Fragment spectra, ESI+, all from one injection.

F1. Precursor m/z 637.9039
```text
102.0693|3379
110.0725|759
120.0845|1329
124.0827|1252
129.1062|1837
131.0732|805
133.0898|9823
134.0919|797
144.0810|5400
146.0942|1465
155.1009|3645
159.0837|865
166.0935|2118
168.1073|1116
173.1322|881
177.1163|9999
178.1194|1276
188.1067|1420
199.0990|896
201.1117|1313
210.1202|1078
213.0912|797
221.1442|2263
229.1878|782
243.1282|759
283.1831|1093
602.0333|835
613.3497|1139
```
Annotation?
Small ions: 173.1322 C13H17+, 144.0810 C10H10N+. Eluted at 5.1 min.

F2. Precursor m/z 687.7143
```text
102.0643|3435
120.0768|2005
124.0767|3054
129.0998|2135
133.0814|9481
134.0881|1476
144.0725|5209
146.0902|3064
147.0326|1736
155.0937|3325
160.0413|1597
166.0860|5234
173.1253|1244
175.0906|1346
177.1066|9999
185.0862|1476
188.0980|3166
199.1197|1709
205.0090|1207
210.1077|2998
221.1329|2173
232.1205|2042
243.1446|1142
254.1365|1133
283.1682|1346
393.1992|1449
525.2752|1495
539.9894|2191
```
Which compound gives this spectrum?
Small ions: 124.0767 C7H10NO+. Eluted at 5.7 min.

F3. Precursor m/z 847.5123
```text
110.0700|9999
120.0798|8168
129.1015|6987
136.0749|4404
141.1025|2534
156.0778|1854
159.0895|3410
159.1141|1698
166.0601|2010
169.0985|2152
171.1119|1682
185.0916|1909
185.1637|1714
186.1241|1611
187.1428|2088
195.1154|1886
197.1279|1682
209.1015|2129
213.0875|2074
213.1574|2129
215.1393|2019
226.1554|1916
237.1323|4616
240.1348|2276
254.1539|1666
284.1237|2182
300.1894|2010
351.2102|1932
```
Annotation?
Unassigned. Eluted at 6.8 min.

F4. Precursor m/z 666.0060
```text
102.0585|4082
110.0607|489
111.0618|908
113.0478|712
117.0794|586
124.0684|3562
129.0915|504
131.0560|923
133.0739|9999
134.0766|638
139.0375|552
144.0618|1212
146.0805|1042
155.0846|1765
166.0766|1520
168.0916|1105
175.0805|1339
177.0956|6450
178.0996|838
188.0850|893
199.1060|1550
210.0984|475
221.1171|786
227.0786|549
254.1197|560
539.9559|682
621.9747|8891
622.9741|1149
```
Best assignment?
Small ions: 146.0805 C6H12NO3+, 129.0915 C7H13O2+. Eluted at 5.7 min.

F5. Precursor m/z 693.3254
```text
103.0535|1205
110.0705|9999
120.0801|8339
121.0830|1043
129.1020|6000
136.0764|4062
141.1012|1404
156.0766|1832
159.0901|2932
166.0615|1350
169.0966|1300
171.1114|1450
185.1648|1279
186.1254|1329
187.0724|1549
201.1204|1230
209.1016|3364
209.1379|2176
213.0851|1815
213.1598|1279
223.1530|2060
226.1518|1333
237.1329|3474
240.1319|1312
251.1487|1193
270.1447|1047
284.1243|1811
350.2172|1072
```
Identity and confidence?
Small ions: 136.0764 C8H10NO+, 120.0801 C8H10N+. Commonly read as 136.0764 (tyrosine immonium), 120.0801 (phenylalanine immonium), though other structures fit. Eluted at 6.8 min.

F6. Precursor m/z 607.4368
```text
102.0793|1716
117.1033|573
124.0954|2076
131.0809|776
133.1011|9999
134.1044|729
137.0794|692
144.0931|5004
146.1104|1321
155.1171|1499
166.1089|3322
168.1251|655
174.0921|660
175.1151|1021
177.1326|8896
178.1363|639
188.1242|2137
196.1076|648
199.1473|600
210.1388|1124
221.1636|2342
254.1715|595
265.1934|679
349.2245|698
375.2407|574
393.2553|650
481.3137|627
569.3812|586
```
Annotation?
Small ions: 133.1011 C10H13+, 117.1033 C5H13N2O+. Eluted at 5.6 min.

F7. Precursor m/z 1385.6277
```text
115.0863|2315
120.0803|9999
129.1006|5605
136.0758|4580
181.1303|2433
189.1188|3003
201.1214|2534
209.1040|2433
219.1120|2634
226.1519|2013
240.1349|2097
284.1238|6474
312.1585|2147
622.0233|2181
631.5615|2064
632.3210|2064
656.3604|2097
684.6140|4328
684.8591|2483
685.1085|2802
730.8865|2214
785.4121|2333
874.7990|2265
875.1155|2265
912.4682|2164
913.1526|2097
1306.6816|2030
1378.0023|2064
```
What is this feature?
Small ions: 120.0803 C8H10N+, 115.0863 C5H11N2O+. Commonly read as 120.0803 (phenylalanine immonium), though other structures fit. Eluted at 6.7 min.

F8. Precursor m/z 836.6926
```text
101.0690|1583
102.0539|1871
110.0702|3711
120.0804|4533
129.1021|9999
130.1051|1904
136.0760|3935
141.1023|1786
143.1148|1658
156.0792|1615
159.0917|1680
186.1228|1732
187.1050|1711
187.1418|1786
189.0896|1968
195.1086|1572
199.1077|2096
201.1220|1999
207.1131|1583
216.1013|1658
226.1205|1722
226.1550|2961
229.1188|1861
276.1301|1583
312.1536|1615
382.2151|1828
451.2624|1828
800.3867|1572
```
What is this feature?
Small ions: 120.0804 C8H10N+, 102.0539 C4H8NO2+. Commonly read as 120.0804 (phenylalanine immonium), though other structures fit. Eluted at 6.5 min.

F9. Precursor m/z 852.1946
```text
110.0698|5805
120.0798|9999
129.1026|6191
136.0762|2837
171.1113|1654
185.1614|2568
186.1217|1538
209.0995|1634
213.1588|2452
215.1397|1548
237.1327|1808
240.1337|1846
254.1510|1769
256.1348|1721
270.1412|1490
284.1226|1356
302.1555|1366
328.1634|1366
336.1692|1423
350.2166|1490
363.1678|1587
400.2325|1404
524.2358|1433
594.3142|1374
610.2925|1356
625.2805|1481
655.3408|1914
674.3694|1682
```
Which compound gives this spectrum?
Small ions: 136.0762 C8H10NO+. Commonly read as 136.0762 (tyrosine immonium), though other structures fit. Eluted at 6.9 min.

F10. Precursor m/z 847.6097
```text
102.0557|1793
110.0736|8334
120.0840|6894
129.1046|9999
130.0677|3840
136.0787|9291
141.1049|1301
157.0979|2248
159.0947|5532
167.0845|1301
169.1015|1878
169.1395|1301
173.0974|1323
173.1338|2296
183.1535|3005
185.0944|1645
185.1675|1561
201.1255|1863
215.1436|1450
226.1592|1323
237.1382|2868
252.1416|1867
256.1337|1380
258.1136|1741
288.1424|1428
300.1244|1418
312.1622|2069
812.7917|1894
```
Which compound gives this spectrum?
Small ions: 169.1015 C13H13+, 102.0557 C4H8NO2+. Eluted at 6.7 min.

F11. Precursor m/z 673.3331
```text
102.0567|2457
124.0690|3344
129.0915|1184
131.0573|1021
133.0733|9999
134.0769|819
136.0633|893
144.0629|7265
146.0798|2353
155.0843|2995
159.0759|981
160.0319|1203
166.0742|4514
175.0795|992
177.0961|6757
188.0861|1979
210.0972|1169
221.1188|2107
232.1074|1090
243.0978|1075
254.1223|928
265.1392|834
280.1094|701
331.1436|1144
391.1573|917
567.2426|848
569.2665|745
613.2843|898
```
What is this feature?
Small ions: 146.0798 C6H12NO3+, 129.0915 C7H13O2+. Eluted at 5.7 min.

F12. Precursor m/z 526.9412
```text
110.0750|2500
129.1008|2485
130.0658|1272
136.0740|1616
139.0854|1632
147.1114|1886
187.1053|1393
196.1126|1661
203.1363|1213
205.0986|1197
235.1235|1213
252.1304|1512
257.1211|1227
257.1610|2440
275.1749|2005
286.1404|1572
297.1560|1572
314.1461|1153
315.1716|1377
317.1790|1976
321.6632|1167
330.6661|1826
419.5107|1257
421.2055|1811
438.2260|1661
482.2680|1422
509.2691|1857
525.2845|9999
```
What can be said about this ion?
Small ions: 147.1114 C6H15N2O2+, 130.0658 C9H8N+. Eluted at 3.7 min.

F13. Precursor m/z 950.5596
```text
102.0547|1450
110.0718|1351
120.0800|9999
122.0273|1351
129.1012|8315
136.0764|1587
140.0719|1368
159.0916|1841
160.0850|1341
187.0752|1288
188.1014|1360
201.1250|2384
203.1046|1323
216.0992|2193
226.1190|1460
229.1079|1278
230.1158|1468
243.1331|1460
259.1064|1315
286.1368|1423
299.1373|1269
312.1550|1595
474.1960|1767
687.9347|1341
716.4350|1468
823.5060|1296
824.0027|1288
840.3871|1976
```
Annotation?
Small ions: 136.0764 C8H10NO+, 102.0547 C4H8NO2+. Commonly read as 136.0764 (tyrosine immonium), though other structures fit. Eluted at 6.6 min.

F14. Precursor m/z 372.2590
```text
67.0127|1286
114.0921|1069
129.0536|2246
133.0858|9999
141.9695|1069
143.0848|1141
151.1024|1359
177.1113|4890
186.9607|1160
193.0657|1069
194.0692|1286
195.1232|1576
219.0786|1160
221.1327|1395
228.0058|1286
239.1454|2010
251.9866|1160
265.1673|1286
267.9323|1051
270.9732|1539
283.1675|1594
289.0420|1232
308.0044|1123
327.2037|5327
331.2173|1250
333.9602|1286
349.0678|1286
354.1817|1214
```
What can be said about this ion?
Small ions: 143.0848 C11H11+, 114.0921 C6H12NO+. Eluted at 2.6 min.

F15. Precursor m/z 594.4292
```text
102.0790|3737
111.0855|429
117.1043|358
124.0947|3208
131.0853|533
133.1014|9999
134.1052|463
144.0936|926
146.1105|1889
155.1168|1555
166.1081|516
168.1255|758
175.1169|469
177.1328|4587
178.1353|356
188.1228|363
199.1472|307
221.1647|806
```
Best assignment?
Small ions: 133.1014 C10H13+, 131.0853 C10H11+. Eluted at 5.6 min.

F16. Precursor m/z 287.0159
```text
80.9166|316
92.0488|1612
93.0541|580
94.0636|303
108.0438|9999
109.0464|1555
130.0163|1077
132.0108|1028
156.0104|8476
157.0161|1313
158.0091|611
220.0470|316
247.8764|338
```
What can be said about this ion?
Tentative formulas, best first: C10H11N2O4S2+ (74% of fragment height). Eluted at 3.4 min.

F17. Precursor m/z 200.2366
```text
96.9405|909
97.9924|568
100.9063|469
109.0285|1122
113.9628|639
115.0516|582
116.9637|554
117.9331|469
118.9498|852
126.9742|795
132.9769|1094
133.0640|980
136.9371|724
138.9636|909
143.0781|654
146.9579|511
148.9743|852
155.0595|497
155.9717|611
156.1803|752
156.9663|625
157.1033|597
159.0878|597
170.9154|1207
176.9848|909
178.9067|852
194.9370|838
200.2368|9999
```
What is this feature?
Tentative composition C13H30N+. Eluted at 6.3 min.

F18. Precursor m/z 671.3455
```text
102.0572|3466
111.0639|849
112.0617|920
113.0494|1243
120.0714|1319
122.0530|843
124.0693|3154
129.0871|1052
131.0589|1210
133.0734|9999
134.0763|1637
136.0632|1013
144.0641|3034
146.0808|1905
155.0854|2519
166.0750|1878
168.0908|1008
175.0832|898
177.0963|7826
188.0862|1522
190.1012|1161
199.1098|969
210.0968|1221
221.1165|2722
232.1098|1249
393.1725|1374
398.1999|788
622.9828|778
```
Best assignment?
Small ions: 155.0854 C12H11+, 146.0808 C6H12NO3+. Eluted at 5.7 min.

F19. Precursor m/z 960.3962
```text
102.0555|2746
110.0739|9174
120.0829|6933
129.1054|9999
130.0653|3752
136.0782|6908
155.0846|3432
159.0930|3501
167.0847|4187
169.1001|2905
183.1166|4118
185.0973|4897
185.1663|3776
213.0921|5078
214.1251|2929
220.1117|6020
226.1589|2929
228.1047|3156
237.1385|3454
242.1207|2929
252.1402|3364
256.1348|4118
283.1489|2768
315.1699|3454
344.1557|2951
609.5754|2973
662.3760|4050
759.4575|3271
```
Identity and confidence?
Small ions: 130.0653 C9H8N+, 102.0555 C4H8NO2+. Commonly read as 130.0653 (indole methylene), though other structures fit. Eluted at 6.8 min.

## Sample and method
Organism or sample type: Homo sapiens
Instrument: maXis
Material: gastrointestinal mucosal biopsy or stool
Method: aqueous extract, maXis
Data set: Human dataset
Tags: Human, Gastrointestinal tract
